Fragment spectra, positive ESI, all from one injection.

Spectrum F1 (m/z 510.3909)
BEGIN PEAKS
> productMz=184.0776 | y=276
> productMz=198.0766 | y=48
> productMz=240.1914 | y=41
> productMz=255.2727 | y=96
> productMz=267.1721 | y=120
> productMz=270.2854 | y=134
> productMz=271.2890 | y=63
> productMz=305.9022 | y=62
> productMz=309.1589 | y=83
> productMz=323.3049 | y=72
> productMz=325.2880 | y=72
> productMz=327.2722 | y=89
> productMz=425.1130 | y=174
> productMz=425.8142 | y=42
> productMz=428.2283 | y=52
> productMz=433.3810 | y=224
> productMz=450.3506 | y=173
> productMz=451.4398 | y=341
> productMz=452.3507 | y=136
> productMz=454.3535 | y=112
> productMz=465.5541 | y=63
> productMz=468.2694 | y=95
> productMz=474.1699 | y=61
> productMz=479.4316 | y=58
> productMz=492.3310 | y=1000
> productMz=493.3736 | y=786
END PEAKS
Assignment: Ion formula probably C26H57NO6P+. Much of the strong signal is not assigned to this ion. RT 595 s.

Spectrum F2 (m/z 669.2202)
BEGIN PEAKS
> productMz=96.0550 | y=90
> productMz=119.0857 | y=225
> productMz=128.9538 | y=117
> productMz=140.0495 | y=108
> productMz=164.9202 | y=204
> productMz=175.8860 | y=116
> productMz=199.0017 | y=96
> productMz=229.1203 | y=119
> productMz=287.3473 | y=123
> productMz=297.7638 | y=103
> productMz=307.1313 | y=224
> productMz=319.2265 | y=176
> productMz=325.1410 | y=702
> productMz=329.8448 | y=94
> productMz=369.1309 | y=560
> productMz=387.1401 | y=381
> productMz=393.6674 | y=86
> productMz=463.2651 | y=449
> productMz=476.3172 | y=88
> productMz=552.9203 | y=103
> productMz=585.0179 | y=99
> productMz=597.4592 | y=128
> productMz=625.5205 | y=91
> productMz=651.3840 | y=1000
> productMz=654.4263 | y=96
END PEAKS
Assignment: Low-mass fragments fit 119.0857 C9H11+, 96.0550 C4H6N3+. No confident formula. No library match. RT 608 s.

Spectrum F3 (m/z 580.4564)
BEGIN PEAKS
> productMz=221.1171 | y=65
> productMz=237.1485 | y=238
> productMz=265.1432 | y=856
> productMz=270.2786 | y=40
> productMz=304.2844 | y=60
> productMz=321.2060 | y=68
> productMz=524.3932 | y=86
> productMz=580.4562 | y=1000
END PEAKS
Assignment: Mass differences fit C4H8 to 524.3932. Candidate ion formulas, none certain: C34H62NO6+ 0.88. Assuming C34H62NO6+: fragment formulas: 524.3932 C30H54NO6+, 321.2060 C19H29O4+, 304.2844 C17H38NO3+, 270.2786 C17H36NO+, 265.1432 C15H21O4+, 237.1485 C14H21O3+, 221.1171 C13H17O3+. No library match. RT 609 s.

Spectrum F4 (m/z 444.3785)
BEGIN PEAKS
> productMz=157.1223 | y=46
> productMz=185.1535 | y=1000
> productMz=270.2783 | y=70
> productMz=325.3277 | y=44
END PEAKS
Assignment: Candidate ion formulas, none certain: C24H50N3O4+ 0.44. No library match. RT 614 s.

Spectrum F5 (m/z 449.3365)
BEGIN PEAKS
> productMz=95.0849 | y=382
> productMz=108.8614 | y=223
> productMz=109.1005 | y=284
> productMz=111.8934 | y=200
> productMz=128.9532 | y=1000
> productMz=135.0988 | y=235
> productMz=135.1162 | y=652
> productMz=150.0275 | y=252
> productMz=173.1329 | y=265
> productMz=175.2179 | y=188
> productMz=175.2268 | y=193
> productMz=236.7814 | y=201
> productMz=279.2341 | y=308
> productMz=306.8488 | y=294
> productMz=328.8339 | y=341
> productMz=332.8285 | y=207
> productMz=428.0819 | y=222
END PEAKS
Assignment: The ion is C26H45N2O4+. A better scan would help confirm this. RT 634 s.

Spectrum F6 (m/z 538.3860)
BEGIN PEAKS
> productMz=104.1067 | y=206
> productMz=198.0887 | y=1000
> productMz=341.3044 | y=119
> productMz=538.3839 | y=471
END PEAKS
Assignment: Ion C27H57NO7P+, likely [M+H]+ of C27H56NO7P; structure open. Likely class: Glycerophospholipids. RT 639 s.
Assigned peaks: 538.3839: C27H57NO7P+ precursor; 341.3044: C21H41O3+; 198.0887: C6H17NO4P+; 104.1067: C5H14NO+
Candidates, with the chance of each: CCCCCCCCCCCCCCCCOCC(COP(=O)([O-])OCCC[N+](C)(C)C)OC(C)=O as [M+H]+, p=0.07; CCCCCCCCCCCCCCCCOCC(COP(=O)(OC)OCC[N+](C)(C)C)OC(C)=O as [M]+, p=0.04; CCCCCCCCCCCCCCCCCC(=O)OCC(O)COP(=O)([O-])OCCC[N+](C)(C)C as [M+H]+, p=0.04; none of these, p=0.85

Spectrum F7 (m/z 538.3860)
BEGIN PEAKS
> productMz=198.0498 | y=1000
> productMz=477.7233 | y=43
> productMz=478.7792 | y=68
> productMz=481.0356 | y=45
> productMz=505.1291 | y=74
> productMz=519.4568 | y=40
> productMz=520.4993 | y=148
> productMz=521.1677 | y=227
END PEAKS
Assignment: Ion formula probably C27H57NO7P+. A better scan would help confirm this. Much of the strong signal is not assigned to this ion. RT 640 s.

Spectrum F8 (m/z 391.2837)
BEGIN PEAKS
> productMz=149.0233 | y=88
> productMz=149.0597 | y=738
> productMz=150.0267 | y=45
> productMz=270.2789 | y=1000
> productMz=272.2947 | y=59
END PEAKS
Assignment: The ion is C24H39O4+. A better scan would help confirm this. Much of the strong signal is not assigned to this ion. RT 646 s.

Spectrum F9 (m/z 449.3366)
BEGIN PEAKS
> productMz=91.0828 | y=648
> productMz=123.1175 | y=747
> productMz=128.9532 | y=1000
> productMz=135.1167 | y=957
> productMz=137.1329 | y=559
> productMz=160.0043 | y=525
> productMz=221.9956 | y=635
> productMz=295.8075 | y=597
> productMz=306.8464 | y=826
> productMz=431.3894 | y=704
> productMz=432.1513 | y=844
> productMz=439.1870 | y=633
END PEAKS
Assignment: Ion formula probably C26H45N2O4+. A better scan would help confirm this. RT 648 s.

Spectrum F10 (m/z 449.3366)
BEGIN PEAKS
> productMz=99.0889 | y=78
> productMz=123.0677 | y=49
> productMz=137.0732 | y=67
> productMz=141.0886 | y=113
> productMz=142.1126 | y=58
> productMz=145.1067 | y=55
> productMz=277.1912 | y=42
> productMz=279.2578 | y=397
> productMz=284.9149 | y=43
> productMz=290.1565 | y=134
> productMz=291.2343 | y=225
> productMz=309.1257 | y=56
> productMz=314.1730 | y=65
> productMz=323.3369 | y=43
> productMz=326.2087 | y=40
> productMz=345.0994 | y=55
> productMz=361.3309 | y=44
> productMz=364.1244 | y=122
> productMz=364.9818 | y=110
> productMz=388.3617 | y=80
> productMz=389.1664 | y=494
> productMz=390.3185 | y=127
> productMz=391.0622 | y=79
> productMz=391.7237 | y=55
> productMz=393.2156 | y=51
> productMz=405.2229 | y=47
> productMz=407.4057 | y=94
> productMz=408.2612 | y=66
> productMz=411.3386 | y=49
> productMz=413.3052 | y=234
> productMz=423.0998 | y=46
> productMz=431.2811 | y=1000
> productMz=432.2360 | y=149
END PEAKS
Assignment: Ion formula probably C26H45N2O4+. A better scan would help confirm this. Much of the strong signal is not assigned to this ion. RT 649 s.

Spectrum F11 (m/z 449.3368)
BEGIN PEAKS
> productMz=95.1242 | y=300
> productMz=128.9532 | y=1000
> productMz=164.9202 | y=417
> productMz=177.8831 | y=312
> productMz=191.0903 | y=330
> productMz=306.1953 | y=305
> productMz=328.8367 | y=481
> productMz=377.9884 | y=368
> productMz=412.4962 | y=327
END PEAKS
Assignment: Ion formula probably C26H45N2O4+. A better scan would help confirm this. RT 661 s.

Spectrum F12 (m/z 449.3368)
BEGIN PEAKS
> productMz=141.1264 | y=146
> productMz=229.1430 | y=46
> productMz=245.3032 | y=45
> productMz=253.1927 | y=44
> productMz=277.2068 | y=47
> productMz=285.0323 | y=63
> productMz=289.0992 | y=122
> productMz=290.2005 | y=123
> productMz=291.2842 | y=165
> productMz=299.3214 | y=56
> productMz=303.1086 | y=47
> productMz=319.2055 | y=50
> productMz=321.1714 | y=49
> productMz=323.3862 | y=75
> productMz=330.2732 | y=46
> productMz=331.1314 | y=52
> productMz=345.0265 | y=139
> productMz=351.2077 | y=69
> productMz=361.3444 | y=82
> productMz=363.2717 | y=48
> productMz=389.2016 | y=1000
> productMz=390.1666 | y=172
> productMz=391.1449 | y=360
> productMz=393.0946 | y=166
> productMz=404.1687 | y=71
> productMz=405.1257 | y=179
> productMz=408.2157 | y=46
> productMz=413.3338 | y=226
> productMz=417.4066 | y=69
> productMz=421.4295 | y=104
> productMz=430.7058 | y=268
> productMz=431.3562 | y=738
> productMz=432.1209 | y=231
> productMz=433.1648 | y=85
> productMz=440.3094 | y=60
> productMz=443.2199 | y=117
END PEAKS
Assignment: Ion formula probably C26H45N2O4+. A better scan would help confirm this. Much of the strong signal is not assigned to this ion. RT 662 s.

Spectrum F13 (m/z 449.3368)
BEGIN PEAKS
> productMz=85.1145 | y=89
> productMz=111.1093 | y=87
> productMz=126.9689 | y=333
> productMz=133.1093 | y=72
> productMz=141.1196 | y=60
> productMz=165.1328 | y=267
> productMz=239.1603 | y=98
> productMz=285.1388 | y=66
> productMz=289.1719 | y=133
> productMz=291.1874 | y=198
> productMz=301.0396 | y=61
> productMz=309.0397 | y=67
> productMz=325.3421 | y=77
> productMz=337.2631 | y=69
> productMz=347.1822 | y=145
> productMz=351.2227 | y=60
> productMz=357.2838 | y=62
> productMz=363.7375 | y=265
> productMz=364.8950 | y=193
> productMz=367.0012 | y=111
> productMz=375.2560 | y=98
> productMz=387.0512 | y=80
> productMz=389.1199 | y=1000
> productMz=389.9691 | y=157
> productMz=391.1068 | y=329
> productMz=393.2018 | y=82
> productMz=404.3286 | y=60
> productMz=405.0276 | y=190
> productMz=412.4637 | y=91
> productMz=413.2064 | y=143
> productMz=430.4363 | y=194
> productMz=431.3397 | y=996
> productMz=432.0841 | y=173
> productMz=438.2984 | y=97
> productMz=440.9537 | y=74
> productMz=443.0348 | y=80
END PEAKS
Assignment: Ion formula probably C26H45N2O4+. A better scan would help confirm this. Much of the strong signal is not assigned to this ion. RT 672 s.

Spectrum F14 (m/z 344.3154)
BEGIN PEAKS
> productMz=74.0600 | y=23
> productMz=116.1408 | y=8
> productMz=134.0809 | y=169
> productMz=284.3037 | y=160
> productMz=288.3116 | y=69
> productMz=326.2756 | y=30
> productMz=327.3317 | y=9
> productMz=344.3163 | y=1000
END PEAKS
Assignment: Ion C20H42NO3+, likely [M+H]+ of C20H41NO3; structure open. RT 673 s.

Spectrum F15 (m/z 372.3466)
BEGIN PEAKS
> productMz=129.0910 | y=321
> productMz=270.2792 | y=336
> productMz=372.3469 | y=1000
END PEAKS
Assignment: The ion is C22H46NO3+. A better scan would help confirm this. RT 677 s.
Assigned peaks: 372.3469: C22H46NO3+ precursor; 270.2792: C17H36NO+; 129.0910: C7H13O2+

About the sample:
Sample origin: Homo sapiens
Method: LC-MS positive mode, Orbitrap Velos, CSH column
Material: plasma
Extract: modified Folch chloroform/methanol
Study: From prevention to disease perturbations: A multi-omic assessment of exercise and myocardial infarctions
